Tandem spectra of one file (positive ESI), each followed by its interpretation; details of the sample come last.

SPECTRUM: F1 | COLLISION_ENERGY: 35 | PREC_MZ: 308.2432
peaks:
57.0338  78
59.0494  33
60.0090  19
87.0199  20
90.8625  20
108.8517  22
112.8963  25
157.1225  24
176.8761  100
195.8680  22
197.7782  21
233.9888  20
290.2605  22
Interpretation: Best ion formula, uncertain: C15H34NO5+. Another ion of the same compound would help confirm this. Some main peaks are unassigned, so the spectrum may be mixed. RT = 9.3 min

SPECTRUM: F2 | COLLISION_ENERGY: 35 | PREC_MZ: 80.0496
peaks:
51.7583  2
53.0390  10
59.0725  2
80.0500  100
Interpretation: Ion formula C5H6N+; adduct and structure open. A better scan would help confirm this. RT = 9.3 min.
Assigned peaks: 80.0500: C5H6N+ (precursor); 53.0390: C4H5+ (HCN lost)

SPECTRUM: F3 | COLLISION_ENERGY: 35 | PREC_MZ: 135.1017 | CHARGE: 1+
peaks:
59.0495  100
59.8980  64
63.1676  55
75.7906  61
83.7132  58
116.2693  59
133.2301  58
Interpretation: Ion formula C6H15O3+; adduct and structure open. A better scan would help confirm this. Some main peaks are unassigned, so the spectrum may be mixed. RT = 9.3 min

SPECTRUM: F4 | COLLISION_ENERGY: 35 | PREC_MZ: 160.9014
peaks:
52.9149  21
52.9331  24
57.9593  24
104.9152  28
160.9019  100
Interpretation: Reads as inorganic or metal-containing ion. RT = 9.3 min

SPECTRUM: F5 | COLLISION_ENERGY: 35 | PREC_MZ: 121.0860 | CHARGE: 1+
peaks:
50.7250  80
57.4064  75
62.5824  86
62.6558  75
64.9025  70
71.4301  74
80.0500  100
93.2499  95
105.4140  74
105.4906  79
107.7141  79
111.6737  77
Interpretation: Best ion formula, uncertain: C5H13O3+. A better scan would help confirm this. Some main peaks are unassigned, so the spectrum may be mixed. RT = 9.4 min

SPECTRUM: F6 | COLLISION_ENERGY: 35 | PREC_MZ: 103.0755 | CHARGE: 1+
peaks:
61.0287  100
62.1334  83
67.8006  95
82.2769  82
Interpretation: Ion formula C5H11O2+; adduct and structure open. A better scan would help confirm this. Some main peaks are unassigned, so the spectrum may be mixed. RT = 9.4 min

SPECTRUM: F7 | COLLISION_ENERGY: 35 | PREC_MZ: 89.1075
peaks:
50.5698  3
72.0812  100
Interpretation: Ion C4H13N2+, likely [M+H]+ of C4H12N2; structure open. Class: Organonitrogen compounds. A better scan would help confirm this. RT = 9.4 min.
Structure candidates for C4H12N2 [M+H]+, most likely first: 0.14 Putrescine, NCCCCN; 0.05 1,1-Dimethylethylenediamine, CN(C)CCN; 0.04 N-Ethylethylenediamine, CCNCCN; 0.03 3-aminopropyl(methanidyl)azanium, [CH2-][NH2+]CCCN; 0.74 not listed
Assigned peaks: 72.0812: C4H10N+ (NH3 lost)

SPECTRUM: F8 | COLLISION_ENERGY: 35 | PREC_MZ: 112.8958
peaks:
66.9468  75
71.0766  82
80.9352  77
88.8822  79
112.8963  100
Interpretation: Reads as inorganic or metal-containing ion. RT = 9.4 min

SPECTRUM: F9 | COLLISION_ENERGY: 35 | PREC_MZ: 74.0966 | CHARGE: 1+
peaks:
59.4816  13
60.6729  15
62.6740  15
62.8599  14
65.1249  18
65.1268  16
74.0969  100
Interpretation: Best ion formula, uncertain: C4H12N+. A better scan would help confirm this. RT = 9.4 min

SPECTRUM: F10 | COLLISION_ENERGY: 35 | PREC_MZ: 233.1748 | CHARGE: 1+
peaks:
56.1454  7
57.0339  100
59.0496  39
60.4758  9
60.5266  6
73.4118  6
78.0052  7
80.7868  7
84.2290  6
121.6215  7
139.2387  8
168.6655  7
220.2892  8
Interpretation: Ion formula C12H25O4+; adduct and structure open. RT = 9.4 min.
Structure candidates, most likely first: 0.04 Tetrapropylene glycol, CC(O)COC(C)COC(C)COC(C)CO as [M+H-H2O]+; 0.04 3-[3-(3-prop-2-enoxypropoxy)propoxy]propan-1-ol, C=CCOCCCOCCCOCCCO as [M+H]+; 0.04 CC=COC(C)COCC(C)OCC(C)O as [M+H]+ (in silico); 0.88 not listed
Assigned peaks: 59.0496: C3H7O+; 57.0339: C3H5O+

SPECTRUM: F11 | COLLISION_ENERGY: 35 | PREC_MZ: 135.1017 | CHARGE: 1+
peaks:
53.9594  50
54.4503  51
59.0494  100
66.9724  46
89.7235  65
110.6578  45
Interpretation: Ion C6H15O3+, likely [M+H]+ of C6H14O3; structure open. Some main peaks are unassigned, so the spectrum may be mixed. RT = 9.4 min

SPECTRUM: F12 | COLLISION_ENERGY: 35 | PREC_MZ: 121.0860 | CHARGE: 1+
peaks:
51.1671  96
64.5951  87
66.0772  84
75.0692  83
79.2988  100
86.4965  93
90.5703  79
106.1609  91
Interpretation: Ion formula C5H13O3+; adduct and structure open. Another ion of the same compound would help confirm this. Some main peaks are unassigned, so the spectrum may be mixed. RT = 9.4 min

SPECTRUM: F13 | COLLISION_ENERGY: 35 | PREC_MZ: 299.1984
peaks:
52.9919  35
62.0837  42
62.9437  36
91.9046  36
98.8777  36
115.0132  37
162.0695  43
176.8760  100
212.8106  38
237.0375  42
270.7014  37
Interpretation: Ion formula C15H32KO3+; adduct and structure open. Another ion of the same compound would help confirm this. Some main peaks are unassigned, so the spectrum may be mixed. RT = 9.4 min

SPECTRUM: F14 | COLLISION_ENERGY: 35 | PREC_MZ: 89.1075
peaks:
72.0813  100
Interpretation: Ion C4H13N2+, likely [M+H]+ of C4H12N2; structure open. Class: Organonitrogen compounds. A better scan would help confirm this. RT = 9.5 min.
Structure candidates for C4H12N2 [M+H]+, most likely first: 0.33 Putrescine, NCCCCN; 0.05 1,1-Dimethylethylenediamine, CN(C)CCN; 0.62 not listed
Assigned peaks: 72.0813: C4H10N+ (NH3 lost)

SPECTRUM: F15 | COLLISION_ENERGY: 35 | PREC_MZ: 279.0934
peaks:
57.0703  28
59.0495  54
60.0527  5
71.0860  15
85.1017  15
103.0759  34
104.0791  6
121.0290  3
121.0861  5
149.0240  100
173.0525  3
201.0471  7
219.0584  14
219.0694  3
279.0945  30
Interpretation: Best ion formula, uncertain: C18H16OP+. Some main peaks are unassigned, so the spectrum may be mixed. The spectrum may be mixed. RT = 9.5 min

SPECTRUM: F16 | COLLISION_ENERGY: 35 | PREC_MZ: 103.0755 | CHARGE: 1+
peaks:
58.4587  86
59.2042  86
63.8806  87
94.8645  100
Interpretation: Best ion formula, uncertain: C5H11O2+. A better scan would help confirm this. Some main peaks are unassigned, so the spectrum may be mixed. RT = 9.5 min

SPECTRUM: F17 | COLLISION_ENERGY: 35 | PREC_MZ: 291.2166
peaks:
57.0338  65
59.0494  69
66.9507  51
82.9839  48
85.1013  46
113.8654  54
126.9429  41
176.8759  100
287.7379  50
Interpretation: Best ion formula, uncertain: C15H31O5+. A better scan would help confirm this. Some main peaks are unassigned, so the spectrum may be mixed. RT = 9.5 min

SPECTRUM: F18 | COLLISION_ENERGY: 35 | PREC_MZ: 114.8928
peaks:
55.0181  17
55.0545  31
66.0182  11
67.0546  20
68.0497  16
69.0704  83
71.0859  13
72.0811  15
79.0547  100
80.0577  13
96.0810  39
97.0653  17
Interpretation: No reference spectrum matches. No formula scored well. The spectrum may be mixed. RT = 9.5 min

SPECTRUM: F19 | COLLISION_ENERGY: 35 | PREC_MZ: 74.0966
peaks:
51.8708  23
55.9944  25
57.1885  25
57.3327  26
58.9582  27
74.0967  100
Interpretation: Best ion formula, uncertain: C4H12N+. A better scan would help confirm this. Some main peaks are unassigned, so the spectrum may be mixed. RT = 9.5 min

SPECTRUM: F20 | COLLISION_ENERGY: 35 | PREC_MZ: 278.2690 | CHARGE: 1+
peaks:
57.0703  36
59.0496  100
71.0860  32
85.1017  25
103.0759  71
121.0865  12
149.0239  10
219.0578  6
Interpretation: Tentatively 1-[2-(2-methoxyethoxy)ethoxy]decane, CCCCCCCCCCOCCOCCOC or a related isomer (C15H32O3, [M+NH4]+). Class: Organooxygen compounds. RT = 9.5 min.
Structure candidates for C15H32O3 [M+NH4]+, most likely first: 0.52 1-[2-(2-methoxyethoxy)ethoxy]decane, CCCCCCCCCCOCCOCCOC; 0.04 2-(1-decoxypropan-2-yloxy)ethanol, CCCCCCCCCCOCC(C)OCCO; 0.44 not listed
Assigned peaks: 121.0865: C5H13O3+; 103.0759: C5H11O2+; 85.1017: C6H13+; 71.0860: C5H11+; 59.0496: C3H7O+; 57.0703: C4H9+

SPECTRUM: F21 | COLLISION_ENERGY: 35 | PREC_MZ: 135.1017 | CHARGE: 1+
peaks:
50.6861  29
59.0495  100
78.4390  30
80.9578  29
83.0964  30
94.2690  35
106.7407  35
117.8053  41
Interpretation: Ion C6H15O3+, likely [M+H]+ of C6H14O3; structure open. Some main peaks are unassigned, so the spectrum may be mixed. RT = 9.5 min

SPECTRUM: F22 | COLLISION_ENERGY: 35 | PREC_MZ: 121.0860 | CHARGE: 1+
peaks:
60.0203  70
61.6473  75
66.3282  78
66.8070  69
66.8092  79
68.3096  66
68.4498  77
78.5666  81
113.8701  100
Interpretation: Best ion formula, uncertain: C5H13O3+. A better scan would help confirm this. Some main peaks are unassigned, so the spectrum may be mixed. RT = 9.5 min

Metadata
Species: Vibrio cholerae
MS platform: Thermo Fusion Orbitrap
This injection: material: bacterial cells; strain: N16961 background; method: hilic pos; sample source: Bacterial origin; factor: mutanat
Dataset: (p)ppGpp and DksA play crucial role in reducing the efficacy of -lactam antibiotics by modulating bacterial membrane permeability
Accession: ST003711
